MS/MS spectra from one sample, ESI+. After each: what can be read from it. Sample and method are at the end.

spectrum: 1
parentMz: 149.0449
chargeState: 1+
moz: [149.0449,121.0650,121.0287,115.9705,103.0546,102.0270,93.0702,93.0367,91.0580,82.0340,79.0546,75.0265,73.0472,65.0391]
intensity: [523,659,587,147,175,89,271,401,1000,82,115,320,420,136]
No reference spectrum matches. Formula: undetermined. Small ions: 79.0546 C6H7+. Retention 1.1 min.

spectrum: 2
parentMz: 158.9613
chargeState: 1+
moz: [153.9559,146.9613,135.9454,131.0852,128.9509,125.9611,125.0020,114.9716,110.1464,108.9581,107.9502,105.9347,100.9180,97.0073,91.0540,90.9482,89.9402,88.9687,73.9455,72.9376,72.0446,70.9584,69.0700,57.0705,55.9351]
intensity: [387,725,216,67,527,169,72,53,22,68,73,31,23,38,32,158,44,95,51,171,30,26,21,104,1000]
Likely inorganic or metal-containing ion. (p = 0.80). Retention 1.1 min.

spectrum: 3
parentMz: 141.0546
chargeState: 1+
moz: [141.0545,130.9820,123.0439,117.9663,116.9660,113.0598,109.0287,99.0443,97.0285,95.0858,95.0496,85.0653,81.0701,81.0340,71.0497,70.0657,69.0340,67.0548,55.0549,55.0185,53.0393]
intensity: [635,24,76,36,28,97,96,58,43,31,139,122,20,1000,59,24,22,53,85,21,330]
Likely formula C7H8O3 ([M+H]+, ion C7H9O3+). (p = 0.73). Retention 1.1 min.
Chance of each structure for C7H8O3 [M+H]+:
  0.15 COCc1ccc(C=O)o1
  0.04 4-methoxycyclohex-4-ene-1,2-dione, COC1=CCC(=O)C(=O)C1
  0.03 4-methoxycyclohex-4-ene-1,3-dione, COC1=CCC(=O)CC1=O
  0.78 not listed
Assigned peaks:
  53.0393 = C4H5+ (C3H4O3 lost)
  55.0549 = C4H7+ (C3H2O3 lost)
  67.0548 = C5H7+ (C2H2O3 lost)
  71.0497 = C4H7O+ (C3H2O2 lost)
  81.0340 = C5H5O+ (C2H4O2 lost)
  85.0653 = C5H9O+ (C2O2 lost)
  95.0496 = C6H7O+ (CH2O2 lost)
  97.0285 = C5H5O2+ (C2H4O lost)
  99.0443 = C5H7O2+ (C2H2O lost)
  109.0287 = C6H5O2+ (CH4O lost)
  113.0598 = C6H9O2+ (CO lost)
  123.0439 = C7H7O2+ (H2O lost)
  141.0545 = precursor

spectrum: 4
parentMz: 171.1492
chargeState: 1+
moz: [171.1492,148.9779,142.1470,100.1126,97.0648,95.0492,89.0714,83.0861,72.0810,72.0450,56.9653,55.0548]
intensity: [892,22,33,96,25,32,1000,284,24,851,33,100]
Likely formula C9H18N2O ([M+H]+, ion C9H19N2O+). (p = 0.90). Retention 1.1 min.
Chance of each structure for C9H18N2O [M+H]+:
  0.28 3-Cyclohexyl-1,1-dimethylurea, CN(C)C(=O)NC1CCCCC1
  0.72 not listed
Assigned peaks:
  55.0548 = C4H7+
  72.0450 = C3H6NO+ (C6H13N lost)
  83.0861 = C6H11+ (C3H8N2O lost)
  89.0714 = C3H9N2O+ (C6H10 lost)
  100.1126 = C6H14N+ (C3H5NO lost)
  171.1492 = precursor

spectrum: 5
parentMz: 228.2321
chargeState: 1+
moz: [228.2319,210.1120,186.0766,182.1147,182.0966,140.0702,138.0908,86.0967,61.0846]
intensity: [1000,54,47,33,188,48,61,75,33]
Tentative composition C14H30NO+. This scan alone may not settle the call. Retention 1.1 min.

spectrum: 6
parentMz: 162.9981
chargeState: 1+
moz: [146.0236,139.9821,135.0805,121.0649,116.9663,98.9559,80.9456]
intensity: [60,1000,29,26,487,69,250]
Likely inorganic or metal-containing ion. (p = 0.80). Retention 1.2 min.

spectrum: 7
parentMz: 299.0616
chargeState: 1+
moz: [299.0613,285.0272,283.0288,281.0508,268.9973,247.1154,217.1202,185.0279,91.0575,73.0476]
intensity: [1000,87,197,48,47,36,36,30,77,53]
Likely metal adduct ion. (p = 0.52). Retention 1.2 min.

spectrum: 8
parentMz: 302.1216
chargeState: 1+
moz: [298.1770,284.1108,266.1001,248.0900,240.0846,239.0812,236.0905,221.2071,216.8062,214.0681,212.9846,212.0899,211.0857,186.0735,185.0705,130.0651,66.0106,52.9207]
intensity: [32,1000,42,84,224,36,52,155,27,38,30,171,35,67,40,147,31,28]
Ion formula C16H17N2O4+; adduct and structure open. The selected precursor is its M+1 isotope peak. Retention 1.2 min.

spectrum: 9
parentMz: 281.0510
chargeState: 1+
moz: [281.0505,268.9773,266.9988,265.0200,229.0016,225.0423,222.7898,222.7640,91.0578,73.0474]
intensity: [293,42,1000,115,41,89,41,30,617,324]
Likely siloxane background ion. (p = 0.95). Retention 1.2 min.

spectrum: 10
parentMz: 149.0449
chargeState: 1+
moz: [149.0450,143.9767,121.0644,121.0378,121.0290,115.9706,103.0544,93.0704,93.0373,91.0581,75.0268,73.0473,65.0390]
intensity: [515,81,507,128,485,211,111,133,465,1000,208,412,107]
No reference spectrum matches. Formula: undetermined. Retention 1.2 min.

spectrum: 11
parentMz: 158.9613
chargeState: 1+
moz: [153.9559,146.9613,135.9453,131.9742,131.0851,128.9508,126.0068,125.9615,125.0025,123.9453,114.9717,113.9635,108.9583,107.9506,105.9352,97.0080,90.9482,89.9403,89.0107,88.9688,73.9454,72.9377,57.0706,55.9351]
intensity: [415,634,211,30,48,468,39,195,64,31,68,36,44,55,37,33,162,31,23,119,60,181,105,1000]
Likely inorganic or metal-containing ion. (p = 0.80). Retention 1.2 min.

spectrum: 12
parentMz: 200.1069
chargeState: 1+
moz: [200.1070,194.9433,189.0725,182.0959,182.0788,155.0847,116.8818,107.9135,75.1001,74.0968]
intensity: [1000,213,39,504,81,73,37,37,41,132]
Likely formula C13H13NO ([M+H]+, ion C13H14NO+). (p = 0.85). Retention 1.2 min.
Chance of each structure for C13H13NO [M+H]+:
  0.12 4-methyl-1,6,7,8-tetrahydrocyclopenta[g]quinolin-2-one, Cc1cc(=O)[nH]c2cc3c(cc12)CCC3
  0.04 [6-(4-methylphenyl)-2-pyridinyl]methanol, Cc1ccc(-c2cccc(CO)n2)cc1
  0.03 [6-(2-methylphenyl)-2-pyridinyl]methanol, Cc1ccccc1-c1cccc(CO)n1
  0.81 not listed
Assigned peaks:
  182.0959 = C13H12N+ (H2O lost)
  200.1070 = precursor

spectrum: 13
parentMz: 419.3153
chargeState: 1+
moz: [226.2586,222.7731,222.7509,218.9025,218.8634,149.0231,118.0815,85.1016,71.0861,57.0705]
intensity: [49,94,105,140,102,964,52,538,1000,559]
Likely formula C26H42O4 ([M+H]+, ion C26H43O4+). Class: Benzene and substituted derivatives. (p = 0.96). Retention 1.2 min.
Chance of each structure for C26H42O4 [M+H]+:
  0.30 Diisononyl phthalate, CC(C)CCCCCCOC(=O)c1ccccc1C(=O)OCCCCCCC(C)C
  0.05 Bis(3,5,5-trimethylhexyl) phthalate, CC(CCOC(=O)c1ccccc1C(=O)OCCC(C)CC(C)(C)C)CC(C)(C)C
  0.03 bis(2,4-dimethylheptyl) benzene-1,2-dicarboxylate, CCCC(C)CC(C)COC(=O)c1ccccc1C(=O)OCC(C)CC(C)CCC
  0.62 not listed
Assigned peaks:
  57.0705 = C4H9+
  71.0861 = C5H11+
  85.1016 = C6H13+
  149.0231 = C8H5O3+

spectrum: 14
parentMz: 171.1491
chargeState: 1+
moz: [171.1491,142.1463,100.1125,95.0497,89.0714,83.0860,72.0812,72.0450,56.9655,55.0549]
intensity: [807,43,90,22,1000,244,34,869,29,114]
Likely formula C9H18N2O ([M+H]+, ion C9H19N2O+). (p = 0.90). Retention 1.2 min.
Chance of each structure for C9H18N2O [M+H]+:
  0.28 3-Cyclohexyl-1,1-dimethylurea, CN(C)C(=O)NC1CCCCC1
  0.72 not listed
Assigned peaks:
  55.0549 = C4H7+
  72.0450 = C3H6NO+ (C6H13N lost)
  83.0860 = C6H11+ (C3H8N2O lost)
  89.0714 = C3H9N2O+ (C6H10 lost)
  100.1125 = C6H14N+ (C3H5NO lost)
  171.1491 = precursor

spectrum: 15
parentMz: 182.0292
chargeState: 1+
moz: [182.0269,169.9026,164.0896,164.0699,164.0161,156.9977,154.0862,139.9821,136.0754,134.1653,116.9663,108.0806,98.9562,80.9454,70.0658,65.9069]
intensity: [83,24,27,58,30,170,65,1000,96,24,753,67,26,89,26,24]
Likely inorganic or metal-containing ion. (p = 0.80). Retention 1.2 min.

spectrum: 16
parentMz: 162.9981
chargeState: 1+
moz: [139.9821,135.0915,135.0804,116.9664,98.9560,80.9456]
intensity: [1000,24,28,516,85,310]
Likely inorganic or metal-containing ion. (p = 0.80). Retention 1.3 min.

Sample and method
The study covers: Botrytis cinerea, Bacillus subtilis
Mass spectrometer: Q Exactive HF
Method: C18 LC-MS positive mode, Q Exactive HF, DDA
Dataset: Botrytis-Bacillus - Interaction
